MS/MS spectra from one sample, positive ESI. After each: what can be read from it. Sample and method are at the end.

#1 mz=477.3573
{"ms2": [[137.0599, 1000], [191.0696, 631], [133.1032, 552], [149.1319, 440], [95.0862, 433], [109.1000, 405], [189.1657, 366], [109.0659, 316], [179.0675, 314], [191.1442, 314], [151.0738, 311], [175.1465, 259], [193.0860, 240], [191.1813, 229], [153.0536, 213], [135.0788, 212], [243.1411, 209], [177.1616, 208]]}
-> Composition C29H49O5+; not identified further. It comes off at 417 s.

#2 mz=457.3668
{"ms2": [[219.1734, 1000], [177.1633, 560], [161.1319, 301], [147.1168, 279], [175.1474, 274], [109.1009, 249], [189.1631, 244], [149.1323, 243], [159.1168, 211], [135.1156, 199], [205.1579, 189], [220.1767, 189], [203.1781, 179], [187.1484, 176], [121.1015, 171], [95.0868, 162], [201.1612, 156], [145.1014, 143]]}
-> Composition C30H49O3+; not identified further. This scan alone may not settle the call. Confidence 0.98. It comes off at 416 s.
Fragment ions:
  109.1009 = C8H13+
  147.1168 = C11H15+
  149.1323 = C11H17+
  159.1168 = C12H15+
  161.1319 = C12H17+
  175.1474 = C13H19+
  177.1633 = C13H21+
  187.1484 = C14H19+
  189.1631 = C14H21+
  205.1579 = C14H21O+
  219.1734 = C15H23O+

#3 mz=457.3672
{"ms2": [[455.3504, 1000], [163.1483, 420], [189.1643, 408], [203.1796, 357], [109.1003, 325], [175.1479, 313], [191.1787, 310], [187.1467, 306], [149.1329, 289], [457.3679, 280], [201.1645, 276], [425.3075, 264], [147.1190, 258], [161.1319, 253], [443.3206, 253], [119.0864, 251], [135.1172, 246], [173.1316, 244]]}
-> Composition C30H49O3+; not identified further. Confidence 1.00. It comes off at 434 s.
Fragment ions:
  109.1003 = C8H13+
  149.1329 = C11H17+
  161.1319 = C12H17+
  163.1483 = C12H19+
  173.1316 = C13H17+
  175.1479 = C13H19+
  189.1643 = C14H21+
  191.1787 = C14H23+
  201.1645 = C15H21+
  203.1796 = C15H23+
  457.3679 = precursor

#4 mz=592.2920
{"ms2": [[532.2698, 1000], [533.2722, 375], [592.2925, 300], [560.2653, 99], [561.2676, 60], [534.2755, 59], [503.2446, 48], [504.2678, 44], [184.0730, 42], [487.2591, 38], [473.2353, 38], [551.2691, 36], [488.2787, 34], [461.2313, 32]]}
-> C35H38N5O4+; most likely C35H37N5O4 as [M+H]+. No structure assigned. Likely class: Tetrapyrroles and derivatives. Confidence 0.72. It comes off at 434 s.
Fragment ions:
  503.2446 = C32H31N4O2+ (loss of C3H7NO2)
  532.2698 = C33H34N5O2+ (loss of C2H4O2)
  560.2653 = C34H34N5O3+ (loss of CH4O)
  592.2925 = precursor

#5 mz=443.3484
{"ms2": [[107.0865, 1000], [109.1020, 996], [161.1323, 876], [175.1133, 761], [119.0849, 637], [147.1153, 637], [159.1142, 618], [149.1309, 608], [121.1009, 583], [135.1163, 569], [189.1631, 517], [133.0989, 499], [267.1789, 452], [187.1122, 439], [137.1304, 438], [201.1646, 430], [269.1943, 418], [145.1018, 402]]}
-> Best ion formula, uncertain: C27H48NaO3+. This scan alone may not settle the call. Confidence 0.85. It comes off at 422 s.
Possible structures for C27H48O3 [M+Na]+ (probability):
  Cholestane-3,5,6-triol, CC(C)CCCC(C)C1CCC2C3CC(O)C4(O)CC(O)CCC4(C)C3CCC12C: 0.17
  none of these: 0.83
Fragment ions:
  109.1020 = C8H13+
  119.0849 = C9H11+
  161.1323 = C12H17+
  187.1122 = C13H15O+
  189.1631 = C14H21+
  201.1646 = C15H21+

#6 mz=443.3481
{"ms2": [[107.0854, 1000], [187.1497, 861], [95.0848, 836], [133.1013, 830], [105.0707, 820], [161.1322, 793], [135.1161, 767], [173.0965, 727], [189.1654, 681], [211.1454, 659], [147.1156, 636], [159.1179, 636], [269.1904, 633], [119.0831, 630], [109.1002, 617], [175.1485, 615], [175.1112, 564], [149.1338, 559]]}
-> Best ion formula, uncertain: C27H48NaO3+. Likely class: Steroids and steroid derivatives. Confidence 0.85. It comes off at 413 s.
Possible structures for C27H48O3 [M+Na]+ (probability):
  Cholestane-3,5,6-triol, CC(C)CCCC(C)C1CCC2C3CC(O)C4(O)CC(O)CCC4(C)C3CCC12C: 0.23
  none of these: 0.77
Fragment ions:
  95.0848 = C7H11+
  105.0707 = C8H9+
  107.0854 = C8H11+
  109.1002 = C8H13+
  161.1322 = C12H17+
  173.0965 = C12H13O+
  175.1112 = C12H15O+
  175.1485 = C13H19+

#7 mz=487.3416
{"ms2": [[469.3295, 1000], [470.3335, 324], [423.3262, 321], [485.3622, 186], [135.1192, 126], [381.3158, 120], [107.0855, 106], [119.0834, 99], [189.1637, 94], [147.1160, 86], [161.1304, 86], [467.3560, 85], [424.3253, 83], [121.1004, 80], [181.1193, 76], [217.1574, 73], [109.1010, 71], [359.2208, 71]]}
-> Composition C30H47O5+; not identified further. This scan alone may not settle the call. Confidence 0.96. It comes off at 428 s.
Fragment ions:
  107.0855 = C8H11+
  109.1010 = C8H13+
  147.1160 = C11H15+
  189.1637 = C14H21+
  217.1574 = C15H21O+
  359.2208 = C22H31O4+
  381.3158 = C27H41O+
  423.3262 = C29H43O2+ (loss of CH2O2 + H2O)
  469.3295 = C30H45O4+ (loss of H2O)

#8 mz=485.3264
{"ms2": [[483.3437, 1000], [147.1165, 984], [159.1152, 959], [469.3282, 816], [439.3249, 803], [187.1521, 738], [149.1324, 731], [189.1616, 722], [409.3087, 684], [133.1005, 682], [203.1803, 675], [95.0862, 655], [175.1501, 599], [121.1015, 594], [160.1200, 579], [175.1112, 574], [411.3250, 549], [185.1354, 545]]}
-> Best ion formula, uncertain: C30H45O5+. It comes off at 416 s.

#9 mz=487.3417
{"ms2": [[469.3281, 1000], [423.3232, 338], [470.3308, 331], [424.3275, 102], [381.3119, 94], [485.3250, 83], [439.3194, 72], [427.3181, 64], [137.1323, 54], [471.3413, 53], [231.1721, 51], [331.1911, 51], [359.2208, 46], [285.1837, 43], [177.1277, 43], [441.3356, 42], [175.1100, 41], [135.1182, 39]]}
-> C30H47O5+; most likely C30H46O5 as [M+H]+. No structure assigned. It comes off at 427 s.

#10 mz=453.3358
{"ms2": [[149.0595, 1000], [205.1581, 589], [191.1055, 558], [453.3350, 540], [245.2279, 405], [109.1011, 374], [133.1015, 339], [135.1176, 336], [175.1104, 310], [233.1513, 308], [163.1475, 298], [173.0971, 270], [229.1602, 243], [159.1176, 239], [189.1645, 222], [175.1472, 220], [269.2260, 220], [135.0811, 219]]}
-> C30H45O3+; most likely C30H44O3 as [M+H]+. No structure assigned. Confidence 0.84. It comes off at 431 s.
Fragment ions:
  109.1011 = C8H13+
  135.0811 = C9H11O+
  149.0595 = C9H9O2+
  159.1176 = C12H15+
  163.1475 = C12H19+
  175.1472 = C13H19+
  189.1645 = C14H21+
  191.1055 = C12H15O2+
  205.1581 = C14H21O+
  269.2260 = C20H29+
  453.3350 = precursor

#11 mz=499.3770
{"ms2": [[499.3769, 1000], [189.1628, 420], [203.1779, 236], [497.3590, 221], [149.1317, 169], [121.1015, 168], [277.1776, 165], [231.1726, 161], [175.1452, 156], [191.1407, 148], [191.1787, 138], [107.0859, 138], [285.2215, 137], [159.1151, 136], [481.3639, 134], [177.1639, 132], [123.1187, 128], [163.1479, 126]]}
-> Composition C32H51O4+; not identified further. It comes off at 431 s.

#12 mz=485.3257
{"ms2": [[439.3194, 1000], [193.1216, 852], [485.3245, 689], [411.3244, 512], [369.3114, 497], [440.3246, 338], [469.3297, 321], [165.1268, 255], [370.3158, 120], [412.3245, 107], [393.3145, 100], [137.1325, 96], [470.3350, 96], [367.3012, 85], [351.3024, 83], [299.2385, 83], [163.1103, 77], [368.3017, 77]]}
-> C30H45O5+; most likely C30H44O5 as [M+H]+. No structure assigned. Confidence 0.89. It comes off at 414 s.
Possible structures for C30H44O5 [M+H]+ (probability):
  CC1(C(=O)O)CCC2(C)CCC3(C)C(=CC(=O)C4C5(C)CCCC(C)(C(=O)O)C5CCC43C)C2C1: 0.10
  C=C(C)C1CCC2(C(=O)O)CCC3(C)C(CCC4C5(C)CC(=O)OC(=O)C(C)(C)C5CCC43C)C12: 0.06
  none of these: 0.84
Fragment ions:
  137.1325 = C10H17+
  165.1268 = C11H17O+
  193.1216 = C12H17O2+
  393.3145 = C28H41O+ (loss of C2H4O4)
  411.3244 = C28H43O2+ (loss of C2H2O3)
  439.3194 = C29H43O3+ (loss of CH2O2)
  485.3245 = precursor

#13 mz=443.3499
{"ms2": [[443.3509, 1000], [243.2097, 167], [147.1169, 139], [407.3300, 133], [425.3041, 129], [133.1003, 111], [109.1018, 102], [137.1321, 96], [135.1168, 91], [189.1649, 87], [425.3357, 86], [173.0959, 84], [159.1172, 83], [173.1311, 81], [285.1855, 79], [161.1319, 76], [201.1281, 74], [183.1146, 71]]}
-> Composition C29H47O3+; not identified further. This scan alone may not settle the call. Confidence 0.96. It comes off at 435 s.
Fragment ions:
  109.1018 = C8H13+
  137.1321 = C10H17+
  147.1169 = C11H15+
  159.1172 = C12H15+
  161.1319 = C12H17+
  173.0959 = C12H13O+
  201.1281 = C14H17O+
  243.2097 = C18H27+
  285.1855 = C19H25O2+
  407.3300 = C29H43O+ (loss of 2 H2O)
  443.3509 = precursor

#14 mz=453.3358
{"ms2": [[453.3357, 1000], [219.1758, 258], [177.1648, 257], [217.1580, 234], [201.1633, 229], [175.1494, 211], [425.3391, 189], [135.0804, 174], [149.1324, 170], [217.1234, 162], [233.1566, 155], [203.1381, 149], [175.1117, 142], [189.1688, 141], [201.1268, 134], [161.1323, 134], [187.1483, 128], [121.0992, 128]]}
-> Composition C30H45O3+; not identified further. It comes off at 416 s.

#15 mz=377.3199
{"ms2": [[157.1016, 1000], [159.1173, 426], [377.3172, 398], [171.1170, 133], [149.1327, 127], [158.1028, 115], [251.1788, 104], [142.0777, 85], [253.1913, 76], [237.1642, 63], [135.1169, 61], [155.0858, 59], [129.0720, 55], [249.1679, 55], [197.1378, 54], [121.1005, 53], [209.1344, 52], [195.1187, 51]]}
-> Best ion formula, uncertain: C28H41+. Confidence 0.75. It comes off at 432 s.
Fragment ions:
  149.1327 = C11H17+
  155.0858 = C12H11+
  157.1016 = C12H13+
  159.1173 = C12H15+
  171.1170 = C13H15+
  237.1642 = C18H21+
  251.1788 = C19H23+
  377.3172 = precursor

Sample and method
Organism or sample type: Atta texana
Mass spectrometer: maXis
Run details: method: C18 reversed phase LC, maXis Q-TOF, ESI positive; material: fungus garden; setting: fungus garden layer D; extract: dichloromethane-methanol (2:1)
Data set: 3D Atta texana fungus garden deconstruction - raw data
Tags: Atta texana, Fungus-growing Atta texana
MassIVE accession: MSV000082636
